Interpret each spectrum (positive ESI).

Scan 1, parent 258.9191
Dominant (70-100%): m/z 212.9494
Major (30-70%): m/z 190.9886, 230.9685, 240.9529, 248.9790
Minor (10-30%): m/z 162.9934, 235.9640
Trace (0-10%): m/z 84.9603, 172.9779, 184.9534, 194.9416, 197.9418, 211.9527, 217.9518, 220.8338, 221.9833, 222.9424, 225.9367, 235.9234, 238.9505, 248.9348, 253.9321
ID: Reads as inorganic or metal-containing ion. Retention time: 0.5 min.

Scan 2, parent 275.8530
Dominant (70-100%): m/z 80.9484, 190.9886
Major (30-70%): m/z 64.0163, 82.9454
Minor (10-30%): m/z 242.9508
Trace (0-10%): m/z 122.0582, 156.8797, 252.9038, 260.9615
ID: Reads as inorganic or metal-containing ion. Retention time: 0.7 min.

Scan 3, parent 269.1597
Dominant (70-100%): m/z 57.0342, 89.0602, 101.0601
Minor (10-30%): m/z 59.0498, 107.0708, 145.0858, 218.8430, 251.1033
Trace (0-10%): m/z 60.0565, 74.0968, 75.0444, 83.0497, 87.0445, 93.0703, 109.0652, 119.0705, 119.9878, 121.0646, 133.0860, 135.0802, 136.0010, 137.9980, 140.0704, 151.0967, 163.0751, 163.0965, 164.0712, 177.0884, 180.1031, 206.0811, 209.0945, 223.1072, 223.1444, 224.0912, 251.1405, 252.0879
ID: Small ions: 133.0860 C6H13O3+, 107.0708 C4H11O3+, 89.0602 C4H9O2+. Often a marker: 89.0602 (polyethylene glycol unit); isomers are possible. Retention time: 1.5 min.

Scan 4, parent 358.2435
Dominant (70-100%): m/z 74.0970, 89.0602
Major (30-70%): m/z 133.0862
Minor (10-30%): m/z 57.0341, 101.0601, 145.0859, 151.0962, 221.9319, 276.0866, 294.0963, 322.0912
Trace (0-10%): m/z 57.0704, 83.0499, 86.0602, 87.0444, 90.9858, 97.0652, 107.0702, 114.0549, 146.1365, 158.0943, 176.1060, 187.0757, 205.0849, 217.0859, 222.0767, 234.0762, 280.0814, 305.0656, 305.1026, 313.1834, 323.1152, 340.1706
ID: Small ions: 133.0862 C6H13O3+, 89.0602 C4H9O2+, 74.0970 C4H12N+. Often a marker: 133.0862 (polyethylene glycol unit), 89.0602 (polyethylene glycol unit); isomers are possible. Retention time: 1.9 min.

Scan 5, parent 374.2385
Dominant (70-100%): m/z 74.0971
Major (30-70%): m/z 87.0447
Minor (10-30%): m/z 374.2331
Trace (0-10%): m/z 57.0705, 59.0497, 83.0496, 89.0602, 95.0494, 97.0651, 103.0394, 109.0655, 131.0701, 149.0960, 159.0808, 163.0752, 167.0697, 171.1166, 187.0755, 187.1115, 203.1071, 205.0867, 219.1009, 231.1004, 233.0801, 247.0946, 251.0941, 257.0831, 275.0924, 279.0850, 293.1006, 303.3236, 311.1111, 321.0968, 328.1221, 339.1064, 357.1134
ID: Small ions: 87.0447 C4H7O2+, 74.0971 C4H12N+, 57.0705 C4H9+. Retention time: 2.7 min.

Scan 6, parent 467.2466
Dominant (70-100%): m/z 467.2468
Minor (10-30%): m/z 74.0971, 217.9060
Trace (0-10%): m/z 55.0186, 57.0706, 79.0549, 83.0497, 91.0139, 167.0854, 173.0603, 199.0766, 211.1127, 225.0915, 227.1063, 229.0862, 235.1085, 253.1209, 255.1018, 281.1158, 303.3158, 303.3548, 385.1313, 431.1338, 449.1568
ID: The ion is C19H40NaO11+. Another ion of the same compound would help confirm this. Retention time: 2.9 min.

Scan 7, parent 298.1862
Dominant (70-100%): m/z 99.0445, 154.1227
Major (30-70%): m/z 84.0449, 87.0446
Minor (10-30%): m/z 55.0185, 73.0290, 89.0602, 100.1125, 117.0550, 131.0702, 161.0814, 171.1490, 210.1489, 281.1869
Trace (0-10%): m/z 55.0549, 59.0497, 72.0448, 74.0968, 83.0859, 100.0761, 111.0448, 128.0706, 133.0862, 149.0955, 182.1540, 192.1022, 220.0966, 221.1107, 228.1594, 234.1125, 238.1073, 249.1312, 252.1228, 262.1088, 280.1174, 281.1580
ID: Tentative composition C12H28NO7+. Retention time: 3.0 min.

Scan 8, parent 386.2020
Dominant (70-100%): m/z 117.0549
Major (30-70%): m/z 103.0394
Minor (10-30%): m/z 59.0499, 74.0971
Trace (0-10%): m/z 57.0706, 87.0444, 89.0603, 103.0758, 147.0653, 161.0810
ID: Tentative composition C15H32NO10+. Retention time: 3.5 min.

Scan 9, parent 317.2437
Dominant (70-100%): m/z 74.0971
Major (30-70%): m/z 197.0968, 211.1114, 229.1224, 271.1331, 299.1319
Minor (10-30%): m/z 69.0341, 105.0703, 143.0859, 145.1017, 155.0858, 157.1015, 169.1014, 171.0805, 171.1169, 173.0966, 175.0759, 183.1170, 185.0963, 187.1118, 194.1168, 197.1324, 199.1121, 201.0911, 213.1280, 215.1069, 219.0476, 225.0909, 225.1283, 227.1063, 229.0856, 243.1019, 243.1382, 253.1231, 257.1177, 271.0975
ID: Small ions: 105.0703 C8H9+, 74.0971 C4H12N+, 69.0341 C4H5O+. Retention time: 4.0 min.

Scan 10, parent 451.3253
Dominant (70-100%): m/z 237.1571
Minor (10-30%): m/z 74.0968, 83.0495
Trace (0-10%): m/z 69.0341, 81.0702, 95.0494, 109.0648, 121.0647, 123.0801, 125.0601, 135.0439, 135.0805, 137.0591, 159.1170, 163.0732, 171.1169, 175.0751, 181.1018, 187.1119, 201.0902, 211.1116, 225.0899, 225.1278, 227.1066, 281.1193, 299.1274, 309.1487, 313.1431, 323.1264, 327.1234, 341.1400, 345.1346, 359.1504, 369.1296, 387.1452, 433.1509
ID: C22H44N4NaO4+; most likely C11H22N2O2 as [2M+Na]+. No structure assigned. Another ion of the same compound would help confirm this. Retention time: 4.0 min.

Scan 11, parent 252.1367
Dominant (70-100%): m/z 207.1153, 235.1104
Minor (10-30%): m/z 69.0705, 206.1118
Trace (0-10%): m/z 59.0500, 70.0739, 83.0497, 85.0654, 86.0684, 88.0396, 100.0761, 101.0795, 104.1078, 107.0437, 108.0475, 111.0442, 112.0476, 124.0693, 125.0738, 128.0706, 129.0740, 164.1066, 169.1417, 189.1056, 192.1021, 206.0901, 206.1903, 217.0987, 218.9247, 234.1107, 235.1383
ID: Mass differences fit NH3 to 235.1104, CH3NO to 207.1153. Small ions: 100.0761 C5H10NO+, 69.0705 C5H9+. Retention time: 4.0 min.

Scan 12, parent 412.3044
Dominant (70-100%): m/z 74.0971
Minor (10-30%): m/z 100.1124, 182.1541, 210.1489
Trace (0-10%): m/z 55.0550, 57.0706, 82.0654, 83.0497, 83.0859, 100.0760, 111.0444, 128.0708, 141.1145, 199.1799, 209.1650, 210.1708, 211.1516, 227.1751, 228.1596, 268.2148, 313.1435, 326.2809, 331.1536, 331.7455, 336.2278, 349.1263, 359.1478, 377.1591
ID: Small ions: 128.0708 C6H10NO2+, 100.1124 C6H14N+, 74.0971 C4H12N+. Retention time: 4.6 min.

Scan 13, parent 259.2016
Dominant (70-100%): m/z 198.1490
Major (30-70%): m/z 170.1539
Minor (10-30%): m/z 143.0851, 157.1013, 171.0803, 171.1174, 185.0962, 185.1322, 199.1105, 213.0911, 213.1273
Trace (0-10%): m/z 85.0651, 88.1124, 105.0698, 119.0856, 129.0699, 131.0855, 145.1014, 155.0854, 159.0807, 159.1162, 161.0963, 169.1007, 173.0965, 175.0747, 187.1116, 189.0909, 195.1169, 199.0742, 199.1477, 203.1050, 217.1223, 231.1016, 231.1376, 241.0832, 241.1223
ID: Tentative composition C13H27N2O3+. Retention time: 4.6 min.

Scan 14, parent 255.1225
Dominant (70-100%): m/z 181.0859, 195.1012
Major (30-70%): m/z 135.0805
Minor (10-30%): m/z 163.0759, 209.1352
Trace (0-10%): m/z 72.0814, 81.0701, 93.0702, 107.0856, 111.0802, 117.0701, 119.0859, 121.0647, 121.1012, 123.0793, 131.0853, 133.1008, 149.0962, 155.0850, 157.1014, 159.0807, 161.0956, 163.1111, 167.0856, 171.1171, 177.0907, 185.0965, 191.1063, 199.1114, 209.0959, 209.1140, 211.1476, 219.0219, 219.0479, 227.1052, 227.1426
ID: C13H19O5+; most likely C13H18O5 as [M+H]+. No structure assigned. Retention time: 5.7 min.

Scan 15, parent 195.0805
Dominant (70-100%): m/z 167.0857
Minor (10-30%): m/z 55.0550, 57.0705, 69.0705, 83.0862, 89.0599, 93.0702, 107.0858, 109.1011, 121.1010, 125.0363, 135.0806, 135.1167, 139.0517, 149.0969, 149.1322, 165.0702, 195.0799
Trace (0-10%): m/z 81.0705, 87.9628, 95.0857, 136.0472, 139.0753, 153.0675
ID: The ion is C14H11O+. Retention time: 8.5 min.

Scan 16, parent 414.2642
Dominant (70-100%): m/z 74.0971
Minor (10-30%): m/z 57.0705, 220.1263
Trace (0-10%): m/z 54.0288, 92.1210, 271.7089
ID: Small ions: 74.0971 C4H12N+, 57.0705 C4H9+. Retention time: 9.5 min.

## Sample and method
Source given for the study: environmental samples
Instrument: Q Exactive
Study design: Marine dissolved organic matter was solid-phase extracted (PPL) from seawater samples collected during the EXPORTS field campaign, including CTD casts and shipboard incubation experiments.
Setting: shipboard incubation experiment
Method: LC-MS/MS positive mode, Q Exactive
Material: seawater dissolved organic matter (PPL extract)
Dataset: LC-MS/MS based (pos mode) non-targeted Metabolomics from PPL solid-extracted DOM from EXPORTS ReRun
Tags: dom, EXPORTS, Marine Metabolomics
